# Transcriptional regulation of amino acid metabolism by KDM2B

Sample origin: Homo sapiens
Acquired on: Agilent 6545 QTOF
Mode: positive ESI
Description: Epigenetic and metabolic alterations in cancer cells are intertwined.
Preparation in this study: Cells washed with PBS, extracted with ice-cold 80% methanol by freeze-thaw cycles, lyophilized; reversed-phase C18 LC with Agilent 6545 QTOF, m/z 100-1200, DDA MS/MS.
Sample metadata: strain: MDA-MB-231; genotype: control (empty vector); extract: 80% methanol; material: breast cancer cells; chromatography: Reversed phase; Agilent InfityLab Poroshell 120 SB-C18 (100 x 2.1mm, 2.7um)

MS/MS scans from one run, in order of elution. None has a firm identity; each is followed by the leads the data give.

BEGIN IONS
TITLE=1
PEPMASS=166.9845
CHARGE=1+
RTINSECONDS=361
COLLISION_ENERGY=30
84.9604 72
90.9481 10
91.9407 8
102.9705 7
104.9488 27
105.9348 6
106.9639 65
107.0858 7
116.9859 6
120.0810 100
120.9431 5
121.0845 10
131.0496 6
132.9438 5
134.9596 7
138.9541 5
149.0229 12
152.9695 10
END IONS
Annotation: Likely inorganic or metal-containing ion.

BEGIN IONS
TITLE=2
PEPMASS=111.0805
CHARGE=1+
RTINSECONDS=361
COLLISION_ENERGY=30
55.0551 39 C4H7+
80.0135 19
83.0502 33 C5H7O+
111.0807 100 C7H11O+ (precursor)
END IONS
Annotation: C7H11O+; most likely C7H10O as [M+H]+. No structure assigned.
Ranked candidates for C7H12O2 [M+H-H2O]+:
- Ethyl 2-methylbut-2-enoate, CC=C(C)C(=O)OCC (0.19)
- not listed (0.81)

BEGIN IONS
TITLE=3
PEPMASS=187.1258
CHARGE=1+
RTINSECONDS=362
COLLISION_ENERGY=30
81.0706 6 C6H9+
83.0861 15 C6H11+
88.0221 100 C3H6NS+
89.9405 5
99.0442 4
105.0490 4 C3H9N2S+
109.0657 17
123.0815 4
125.0965 4
126.0548 4
127.0757 4
141.0912 4
142.0691 5 C7H12NS+
153.0919 4
169.0868 6
170.1175 5
172.9920 12
187.1272 86 C9H19N2S+ (precursor)
END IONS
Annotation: C9H19N2S+; most likely C9H18N2S as [M+H]+. No structure assigned.
Ranked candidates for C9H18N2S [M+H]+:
- 3-cyclohexyl-1,1-dimethylthiourea, CN(C)C(=S)NC1CCCCC1 (0.45)
- not listed (0.55)

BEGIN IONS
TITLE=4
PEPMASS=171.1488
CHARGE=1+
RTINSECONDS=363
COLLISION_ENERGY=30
72.0451 19 C3H6NO+
83.0860 4 C6H11+
89.0715 43 C3H9N2O+
111.0809 2 C7H11O+
157.0174 3
171.1490 100 C9H19N2O+ (precursor)
END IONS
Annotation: [M+H]+ of C9H18N2O; best candidate, uncertain: 3-Cyclohexyl-1,1-dimethylurea, CN(C)C(=O)NC1CCCCC1.
Ranked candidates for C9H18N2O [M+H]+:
- 3-Cyclohexyl-1,1-dimethylurea, CN(C)C(=O)NC1CCCCC1 (0.65)
- not listed (0.35)

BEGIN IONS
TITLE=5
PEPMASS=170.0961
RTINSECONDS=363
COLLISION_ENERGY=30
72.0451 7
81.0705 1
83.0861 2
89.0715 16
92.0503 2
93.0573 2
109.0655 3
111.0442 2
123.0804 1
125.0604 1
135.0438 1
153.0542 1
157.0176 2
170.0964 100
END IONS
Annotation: The ion is C12H12N+.

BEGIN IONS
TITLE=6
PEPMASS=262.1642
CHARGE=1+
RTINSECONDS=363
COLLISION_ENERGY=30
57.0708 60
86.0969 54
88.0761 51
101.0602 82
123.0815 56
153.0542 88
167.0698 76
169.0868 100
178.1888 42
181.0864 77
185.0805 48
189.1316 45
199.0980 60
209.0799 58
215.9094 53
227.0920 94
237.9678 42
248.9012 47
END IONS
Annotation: Best ion formula, uncertain: C12H24NO5+. This scan alone may not settle the call.

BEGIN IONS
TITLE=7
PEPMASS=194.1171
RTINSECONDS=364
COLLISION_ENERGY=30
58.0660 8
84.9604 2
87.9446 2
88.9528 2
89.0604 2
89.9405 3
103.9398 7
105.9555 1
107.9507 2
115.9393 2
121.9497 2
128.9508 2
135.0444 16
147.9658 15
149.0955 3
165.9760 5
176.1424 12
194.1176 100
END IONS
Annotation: Best ion formula, uncertain: C11H16NO2+. This scan alone may not settle the call.

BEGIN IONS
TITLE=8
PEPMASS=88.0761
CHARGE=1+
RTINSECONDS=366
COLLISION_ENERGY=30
69.0707 1
70.0661 26 C4H8N+
72.9987 2
88.0761 100 C4H10NO+ (precursor)
END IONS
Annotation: The ion is C4H10NO+.
Ranked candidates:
- Diethanolamine, OCCNCCO as [M+H-H2O]+ (0.28)
- 1,2-dimethylaziridin-2-ol, CN1CC1(C)O as [M+H]+ (0.05)
- 2-(1-Aziridinyl)ethanol, OCCN1CC1 as [M+H]+ (0.04)
- not listed (0.63)

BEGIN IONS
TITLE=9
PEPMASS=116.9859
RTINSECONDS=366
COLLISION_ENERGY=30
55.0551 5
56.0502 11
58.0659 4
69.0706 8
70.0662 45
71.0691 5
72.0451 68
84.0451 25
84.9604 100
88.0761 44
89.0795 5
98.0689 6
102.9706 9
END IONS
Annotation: Mass differences fit CH4O to 84.9604.

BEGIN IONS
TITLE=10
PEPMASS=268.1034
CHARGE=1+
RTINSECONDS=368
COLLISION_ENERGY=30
95.0862 6 C7H11+
136.0621 100 C5H6N5+
268.1057 7 C10H14N5O4+ (precursor)
END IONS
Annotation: Likely Adenosine, Nc1ncnc2c1ncn2C1OC(CO)C(O)C1O or a close isomer (C10H13N5O4, [M+H]+). Class: Purine nucleosides.
Ranked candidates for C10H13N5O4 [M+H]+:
- Adenosine, Nc1ncnc2c1ncn2C1OC(CO)C(O)C1O (0.39)
- not listed (0.61)

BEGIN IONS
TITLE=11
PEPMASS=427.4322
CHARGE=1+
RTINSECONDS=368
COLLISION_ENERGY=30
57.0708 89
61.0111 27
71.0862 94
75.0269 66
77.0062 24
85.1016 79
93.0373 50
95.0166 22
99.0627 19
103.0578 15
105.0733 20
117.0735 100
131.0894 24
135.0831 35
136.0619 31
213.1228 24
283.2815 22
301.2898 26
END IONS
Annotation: Low-mass fragments fit 136.0619 C5H6N5+, 85.1016 C6H13+, 71.0862 C5H11+. Possible markers: 136.0619 (protonated adenine).

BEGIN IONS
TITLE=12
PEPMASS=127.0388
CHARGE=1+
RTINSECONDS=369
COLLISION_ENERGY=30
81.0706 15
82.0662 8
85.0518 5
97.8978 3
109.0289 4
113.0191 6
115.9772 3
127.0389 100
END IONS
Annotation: Best ion formula, uncertain: C6H7O3+.

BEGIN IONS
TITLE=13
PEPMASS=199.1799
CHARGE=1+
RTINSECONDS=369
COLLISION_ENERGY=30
58.0663 6 C3H8N+
69.0706 7 C5H9+
72.0451 9 C3H6NO+
74.0969 100 C4H12N+
81.0706 8 C6H9+
85.0659 5 C5H9O+
93.0706 5 C7H9+
100.0757 29 C5H10NO+
106.9640 8
107.0868 5 C8H11+
111.0809 6 C7H11O+
121.0655 5
139.0753 10
152.9698 7
163.0751 5
181.0864 6
182.1917 7
199.1801 64 C11H23N2O+ (precursor)
END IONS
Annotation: C11H23N2O+; most likely C11H22N2O as [M+H]+. No structure assigned.
Ranked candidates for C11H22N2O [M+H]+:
- 3-cyclohexyl-1,1-diethylurea, CCN(CC)C(=O)NC1CCCCC1 (0.16)
- not listed (0.84)

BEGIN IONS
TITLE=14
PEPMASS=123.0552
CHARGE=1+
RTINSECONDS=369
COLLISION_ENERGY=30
80.0502 10 C5H6N+
90.9036 2
95.0501 4
96.0449 2 C5H6NO+
123.0556 100 C6H7N2O+ (precursor)
END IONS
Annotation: Likely Nicotinamide, NC(=O)c1cccnc1 or a close isomer (C6H6N2O, [M+H]+). Class: Pyridines and derivatives.
Ranked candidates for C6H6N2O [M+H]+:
- Nicotinamide, NC(=O)c1cccnc1 (0.43)
- Isonicotinamide, NC(=O)c1ccncc1 (0.05)
- not listed (0.52)

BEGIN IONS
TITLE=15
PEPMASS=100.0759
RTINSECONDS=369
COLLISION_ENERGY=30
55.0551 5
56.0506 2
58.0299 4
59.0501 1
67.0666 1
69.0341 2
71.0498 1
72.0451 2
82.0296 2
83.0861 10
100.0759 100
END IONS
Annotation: Mass differences fit C2H4 to 72.0451, CH5N to 69.0341, C3H6 to 58.0299, CH3NO to 55.0551. Low-mass fragments fit 72.0451 C3H6NO+, 71.0498 C4H7O+, 69.0341 C4H5O+.
